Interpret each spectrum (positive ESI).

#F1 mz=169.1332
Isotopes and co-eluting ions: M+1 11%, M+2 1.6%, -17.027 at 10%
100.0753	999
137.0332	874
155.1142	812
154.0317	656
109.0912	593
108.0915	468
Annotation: Tentative composition C9H17N2O+. Some main peaks are unassigned, so the spectrum may be mixed. RT 9.1 min. Collision energy 15.

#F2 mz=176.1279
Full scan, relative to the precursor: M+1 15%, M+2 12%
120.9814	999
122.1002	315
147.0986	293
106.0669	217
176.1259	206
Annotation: Tentative composition C8H18NO3+. Another ion of the same compound would help confirm this. Some main peaks are unassigned, so the spectrum may be mixed. RT 7.6 min. Collision energy 15.

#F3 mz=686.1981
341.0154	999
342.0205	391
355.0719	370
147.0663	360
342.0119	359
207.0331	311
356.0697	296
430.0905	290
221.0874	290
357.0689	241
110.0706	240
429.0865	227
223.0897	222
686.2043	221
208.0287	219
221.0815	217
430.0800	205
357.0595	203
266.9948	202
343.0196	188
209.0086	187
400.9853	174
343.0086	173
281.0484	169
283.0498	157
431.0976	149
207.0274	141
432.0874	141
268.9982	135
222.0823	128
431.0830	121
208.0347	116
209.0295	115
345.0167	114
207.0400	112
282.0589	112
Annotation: Low-mass fragments fit 147.0663 C7H7N4+, 110.0706 C5H8N3+. The spectrum may be mixed. RT 10.4 min. Collision energy 15.

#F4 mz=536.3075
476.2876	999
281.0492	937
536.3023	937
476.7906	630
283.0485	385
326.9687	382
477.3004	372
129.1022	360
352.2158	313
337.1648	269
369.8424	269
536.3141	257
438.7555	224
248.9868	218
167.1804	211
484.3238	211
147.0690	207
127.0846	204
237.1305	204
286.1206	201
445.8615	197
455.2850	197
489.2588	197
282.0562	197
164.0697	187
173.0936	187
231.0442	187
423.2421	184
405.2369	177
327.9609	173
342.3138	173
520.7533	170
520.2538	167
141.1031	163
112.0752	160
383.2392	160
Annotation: Reads as multiply charged ion. Another ion of the same compound would help confirm this. The spectrum may be mixed. RT 12.0 min. Collision energy 15.

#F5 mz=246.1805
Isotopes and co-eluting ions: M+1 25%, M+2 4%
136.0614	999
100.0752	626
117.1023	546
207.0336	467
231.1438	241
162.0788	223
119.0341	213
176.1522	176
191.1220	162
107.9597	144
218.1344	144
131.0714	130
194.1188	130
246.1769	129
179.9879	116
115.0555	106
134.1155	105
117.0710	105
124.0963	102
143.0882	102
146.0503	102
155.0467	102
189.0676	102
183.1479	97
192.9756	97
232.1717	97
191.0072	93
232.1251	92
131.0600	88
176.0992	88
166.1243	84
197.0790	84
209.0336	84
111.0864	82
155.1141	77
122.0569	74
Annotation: Low-mass fragments fit 117.1023 C5H13N2O+. RT 11.5 min. Collision energy 15.

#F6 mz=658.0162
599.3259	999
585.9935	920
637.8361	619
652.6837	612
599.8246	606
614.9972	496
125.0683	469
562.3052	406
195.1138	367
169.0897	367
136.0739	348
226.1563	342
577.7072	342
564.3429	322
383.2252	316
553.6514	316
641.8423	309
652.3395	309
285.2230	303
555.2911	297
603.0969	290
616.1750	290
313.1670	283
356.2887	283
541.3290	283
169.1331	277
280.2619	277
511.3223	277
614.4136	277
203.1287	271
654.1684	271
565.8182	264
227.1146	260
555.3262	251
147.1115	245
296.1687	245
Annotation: Reads as multiply charged ion. Another ion of the same compound would help confirm this. The spectrum may be mixed. RT 12.0 min. Collision energy 15.

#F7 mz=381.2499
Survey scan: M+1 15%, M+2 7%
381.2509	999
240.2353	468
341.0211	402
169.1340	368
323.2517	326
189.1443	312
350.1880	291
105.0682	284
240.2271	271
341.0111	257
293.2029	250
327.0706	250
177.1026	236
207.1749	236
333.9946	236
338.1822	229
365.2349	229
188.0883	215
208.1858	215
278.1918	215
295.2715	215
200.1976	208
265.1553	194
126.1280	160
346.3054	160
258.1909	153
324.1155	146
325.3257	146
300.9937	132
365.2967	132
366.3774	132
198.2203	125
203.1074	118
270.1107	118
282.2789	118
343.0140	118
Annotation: Low-mass fragments fit 169.1340 C9H17N2O+, 126.1280 C8H16N+. RT 5.9 min. Collision energy 15.

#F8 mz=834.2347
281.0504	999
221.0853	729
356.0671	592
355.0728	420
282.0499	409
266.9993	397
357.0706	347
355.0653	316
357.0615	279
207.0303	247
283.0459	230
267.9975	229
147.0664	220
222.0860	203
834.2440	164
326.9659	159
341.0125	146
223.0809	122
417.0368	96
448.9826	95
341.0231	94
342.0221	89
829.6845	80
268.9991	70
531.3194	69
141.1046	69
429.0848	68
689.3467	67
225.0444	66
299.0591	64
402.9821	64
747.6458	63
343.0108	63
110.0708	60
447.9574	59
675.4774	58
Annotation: Low-mass fragments fit 147.0664 C7H7N4+, 110.0708 C5H8N3+. The spectrum may be mixed. RT 12.1 min. Collision energy 15.

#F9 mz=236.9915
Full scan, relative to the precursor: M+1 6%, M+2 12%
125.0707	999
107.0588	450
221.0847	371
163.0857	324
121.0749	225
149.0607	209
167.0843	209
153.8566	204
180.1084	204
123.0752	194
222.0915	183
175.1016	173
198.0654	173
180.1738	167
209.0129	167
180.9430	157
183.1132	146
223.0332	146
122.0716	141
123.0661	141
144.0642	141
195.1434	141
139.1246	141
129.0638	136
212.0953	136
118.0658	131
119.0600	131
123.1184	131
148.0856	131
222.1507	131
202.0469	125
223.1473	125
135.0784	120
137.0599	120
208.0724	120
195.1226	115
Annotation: Unassigned. RT 10.0 min. Collision energy 15.

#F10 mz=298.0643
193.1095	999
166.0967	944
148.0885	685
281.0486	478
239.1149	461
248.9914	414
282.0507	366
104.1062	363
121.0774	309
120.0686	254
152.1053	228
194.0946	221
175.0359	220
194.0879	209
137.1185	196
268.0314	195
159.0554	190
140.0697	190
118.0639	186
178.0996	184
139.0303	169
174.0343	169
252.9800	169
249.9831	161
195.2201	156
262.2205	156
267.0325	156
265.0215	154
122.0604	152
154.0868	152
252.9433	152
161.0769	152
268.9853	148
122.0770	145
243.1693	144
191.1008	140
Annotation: No annotation. The spectrum may be mixed. RT 10.1 min. Collision energy 15.

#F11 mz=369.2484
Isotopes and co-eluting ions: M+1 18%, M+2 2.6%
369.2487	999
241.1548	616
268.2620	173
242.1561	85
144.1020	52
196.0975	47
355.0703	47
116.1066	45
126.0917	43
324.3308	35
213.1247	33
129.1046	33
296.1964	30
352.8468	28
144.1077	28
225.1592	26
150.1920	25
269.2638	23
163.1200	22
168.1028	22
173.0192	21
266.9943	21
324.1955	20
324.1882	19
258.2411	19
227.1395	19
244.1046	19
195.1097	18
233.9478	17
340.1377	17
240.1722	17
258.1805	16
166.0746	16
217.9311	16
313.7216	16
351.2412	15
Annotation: Tentative composition C18H33N4O4+. RT 9.5 min. Collision energy 15.
Peaks: 116.1066 C6H14NO+; 126.0917 C7H12NO+; 144.1020 C7H14NO2+; 196.0975 C10H14NO3+; 225.1592 C12H21N2O2+; 241.1548 C12H21N2O3+; 296.1964 C15H26N3O3+; 369.2487 precursor

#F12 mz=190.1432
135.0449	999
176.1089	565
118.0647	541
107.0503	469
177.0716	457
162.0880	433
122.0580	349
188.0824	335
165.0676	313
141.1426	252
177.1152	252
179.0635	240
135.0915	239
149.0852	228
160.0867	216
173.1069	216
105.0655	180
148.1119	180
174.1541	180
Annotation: Unassigned. RT 8.1 min. Collision energy 15.

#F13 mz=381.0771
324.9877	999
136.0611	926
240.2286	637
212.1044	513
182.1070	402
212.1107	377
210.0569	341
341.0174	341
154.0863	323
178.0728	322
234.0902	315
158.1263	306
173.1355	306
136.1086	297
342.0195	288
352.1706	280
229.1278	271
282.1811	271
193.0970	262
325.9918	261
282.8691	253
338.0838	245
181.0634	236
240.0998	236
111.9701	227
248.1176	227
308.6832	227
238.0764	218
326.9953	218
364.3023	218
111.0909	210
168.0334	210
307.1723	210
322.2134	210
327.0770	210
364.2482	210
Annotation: Low-mass fragments fit 154.0863 C8H12NO2+, 111.0909 C6H11N2+. The spectrum may be mixed. RT 9.7 min. Collision energy 15.

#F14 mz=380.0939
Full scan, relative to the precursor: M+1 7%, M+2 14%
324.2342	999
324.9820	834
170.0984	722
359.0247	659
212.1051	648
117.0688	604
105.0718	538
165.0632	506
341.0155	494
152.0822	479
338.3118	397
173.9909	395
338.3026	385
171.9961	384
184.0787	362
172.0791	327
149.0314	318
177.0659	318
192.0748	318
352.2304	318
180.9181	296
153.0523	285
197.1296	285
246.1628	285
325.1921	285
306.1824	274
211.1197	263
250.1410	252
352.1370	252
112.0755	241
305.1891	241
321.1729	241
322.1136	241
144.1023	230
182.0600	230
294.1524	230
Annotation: Low-mass fragments fit 144.1023 C7H14NO2+, 112.0755 C6H10NO+. RT 10.8 min. Collision energy 15.

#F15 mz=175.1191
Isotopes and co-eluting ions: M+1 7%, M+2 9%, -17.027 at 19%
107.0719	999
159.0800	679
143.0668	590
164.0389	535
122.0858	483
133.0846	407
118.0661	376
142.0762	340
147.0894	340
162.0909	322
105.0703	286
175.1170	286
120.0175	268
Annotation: Tentative composition C6H15N4O2+. This scan alone may not settle the call. Some main peaks are unassigned, so the spectrum may be mixed. RT 10.2 min. Collision energy 15.

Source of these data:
Acquired on: Waters SYNAPT G2-S
